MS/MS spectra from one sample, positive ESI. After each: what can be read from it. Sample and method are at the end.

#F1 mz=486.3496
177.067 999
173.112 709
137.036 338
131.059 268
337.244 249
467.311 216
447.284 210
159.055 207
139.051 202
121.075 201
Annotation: Not annotated. RT 5.3 min.

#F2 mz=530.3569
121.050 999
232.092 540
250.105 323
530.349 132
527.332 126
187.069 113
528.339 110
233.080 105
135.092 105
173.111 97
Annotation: By mass alone: 135.092 C8H11N2+. RT 5.4 min.

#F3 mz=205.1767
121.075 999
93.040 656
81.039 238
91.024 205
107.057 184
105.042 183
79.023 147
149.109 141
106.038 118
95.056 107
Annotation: No confident match or formula. RT 5.4 min.

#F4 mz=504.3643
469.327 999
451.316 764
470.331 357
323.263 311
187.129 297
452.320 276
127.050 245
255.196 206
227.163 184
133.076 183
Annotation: Neutral losses: H2O + NH3 to 469.327. By mass alone: 127.050 C5H7N2O2+. RT 5.5 min.

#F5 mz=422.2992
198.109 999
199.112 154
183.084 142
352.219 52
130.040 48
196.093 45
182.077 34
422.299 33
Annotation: Unassigned. RT 5.7 min.

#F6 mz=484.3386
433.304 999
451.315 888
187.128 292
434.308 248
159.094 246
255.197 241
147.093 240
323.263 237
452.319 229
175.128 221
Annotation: Not annotated. RT 5.7 min.

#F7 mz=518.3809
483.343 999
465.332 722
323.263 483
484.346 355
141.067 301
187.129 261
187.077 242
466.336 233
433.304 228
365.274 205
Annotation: Neutral losses: H2O + NH3 to 483.343. RT 5.7 min.

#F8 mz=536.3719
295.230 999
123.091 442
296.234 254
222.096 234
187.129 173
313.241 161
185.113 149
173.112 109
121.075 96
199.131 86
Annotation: By mass alone: 123.091 C7H11N2+, 121.075 C7H9N2+. RT 5.8 min.

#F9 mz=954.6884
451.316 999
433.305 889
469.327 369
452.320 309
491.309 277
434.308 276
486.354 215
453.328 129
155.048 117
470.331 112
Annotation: Tentative composition C60H92NO8+. Another ion of the same compound would help confirm this. RT 5.8 min.

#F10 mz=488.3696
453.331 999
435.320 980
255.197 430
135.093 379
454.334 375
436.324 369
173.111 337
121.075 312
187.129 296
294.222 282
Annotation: Neutral losses: H2O + NH3 to 453.331. RT 5.9 min.

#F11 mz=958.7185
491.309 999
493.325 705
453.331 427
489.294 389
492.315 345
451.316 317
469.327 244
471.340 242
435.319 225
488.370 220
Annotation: Unknown. RT 5.9 min.

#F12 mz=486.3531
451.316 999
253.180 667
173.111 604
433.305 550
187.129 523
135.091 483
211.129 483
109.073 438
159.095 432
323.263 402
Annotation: Neutral losses: H2O + NH3 to 451.316. By mass alone: 135.091 C8H11N2+. RT 5.9 min.

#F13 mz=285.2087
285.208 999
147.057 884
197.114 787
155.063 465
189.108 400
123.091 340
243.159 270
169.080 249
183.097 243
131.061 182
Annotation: By mass alone: 131.061 C8H7N2+. RT 6.0 min.

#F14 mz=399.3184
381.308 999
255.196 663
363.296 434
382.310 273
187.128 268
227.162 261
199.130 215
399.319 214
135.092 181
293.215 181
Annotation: Neutral losses: H2O to 381.308, 2 H2O to 363.296. By mass alone: 135.092 C8H11N2+. RT 6.1 min.

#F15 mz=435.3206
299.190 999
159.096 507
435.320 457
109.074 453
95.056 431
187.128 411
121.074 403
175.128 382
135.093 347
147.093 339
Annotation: Not annotated. RT 6.2 min.

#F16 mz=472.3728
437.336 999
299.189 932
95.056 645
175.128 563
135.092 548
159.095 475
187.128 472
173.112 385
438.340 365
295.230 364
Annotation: Neutral losses: H2O + NH3 to 437.336. By mass alone: 135.092 C8H11N2+. RT 6.2 min.

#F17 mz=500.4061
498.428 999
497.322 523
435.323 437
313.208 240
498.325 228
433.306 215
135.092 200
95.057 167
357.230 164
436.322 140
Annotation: No confident match or formula. RT 6.3 min.

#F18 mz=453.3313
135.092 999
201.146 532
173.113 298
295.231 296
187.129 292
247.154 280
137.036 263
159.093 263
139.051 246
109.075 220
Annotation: By mass alone: 135.092 C8H11N2+. RT 6.3 min.

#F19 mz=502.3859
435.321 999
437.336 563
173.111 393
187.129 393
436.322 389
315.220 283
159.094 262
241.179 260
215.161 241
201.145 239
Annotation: No confident match or formula. RT 6.3 min.

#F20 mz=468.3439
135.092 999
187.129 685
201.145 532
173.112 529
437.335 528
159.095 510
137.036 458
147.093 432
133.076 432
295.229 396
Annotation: By mass alone: 135.092 C8H11N2+. RT 6.3 min.

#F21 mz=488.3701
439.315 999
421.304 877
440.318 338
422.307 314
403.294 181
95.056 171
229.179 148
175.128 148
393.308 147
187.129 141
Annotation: No confident match or formula. RT 6.4 min.

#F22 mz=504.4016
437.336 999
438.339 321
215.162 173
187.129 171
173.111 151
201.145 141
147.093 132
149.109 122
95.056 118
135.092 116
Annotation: By mass alone: 135.092 C8H11N2+. RT 6.4 min.

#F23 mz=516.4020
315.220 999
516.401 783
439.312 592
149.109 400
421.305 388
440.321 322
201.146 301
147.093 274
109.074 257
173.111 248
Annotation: Not annotated. RT 6.4 min.

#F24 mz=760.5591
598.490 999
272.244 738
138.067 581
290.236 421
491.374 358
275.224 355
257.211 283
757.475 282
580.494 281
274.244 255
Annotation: Neutral losses: C6H12O6 to 580.494. RT 6.4 min.

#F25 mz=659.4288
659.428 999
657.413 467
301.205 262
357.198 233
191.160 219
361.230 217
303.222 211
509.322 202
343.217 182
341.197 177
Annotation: Unknown. RT 6.4 min.

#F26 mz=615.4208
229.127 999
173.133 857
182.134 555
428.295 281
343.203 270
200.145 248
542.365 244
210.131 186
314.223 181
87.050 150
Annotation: By mass alone: 173.133 C13H17+. RT 6.5 min.

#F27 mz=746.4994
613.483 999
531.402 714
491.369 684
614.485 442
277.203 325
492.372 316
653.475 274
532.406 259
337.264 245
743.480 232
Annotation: Ion C39H73NO10P+, likely [M+H]+ of C39H72NO10P; structure open. Class: Glycerophospholipids. This scan alone may not settle the call. RT 6.5 min.
Peak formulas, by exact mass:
  m/z 653.475 C34H70O9P+ (loss of C5H3NO)
  m/z 531.402 C33H55O5+
  m/z 277.203 C17H27NO2+•

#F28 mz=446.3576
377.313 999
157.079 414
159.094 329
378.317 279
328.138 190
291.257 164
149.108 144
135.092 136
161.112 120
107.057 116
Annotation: Unknown. RT 6.6 min.

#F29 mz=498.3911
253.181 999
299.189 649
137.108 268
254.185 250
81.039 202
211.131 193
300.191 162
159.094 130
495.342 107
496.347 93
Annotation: By mass alone: 137.108 C8H13N2+. Tentative formulas, best first: C27H52N3O5+ (47% of fragment height). RT 6.6 min.

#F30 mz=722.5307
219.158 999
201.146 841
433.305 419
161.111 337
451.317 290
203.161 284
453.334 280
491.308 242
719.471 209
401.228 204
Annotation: No annotation. RT 6.6 min.

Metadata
Sample origin: Agaricus albolutescens
MS platform: impact HD
Material: mushroom fruiting body tissue
Extract: methanol
Setting: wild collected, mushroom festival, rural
Dataset: Mount Pisgah Mushrooms 2019 Samples
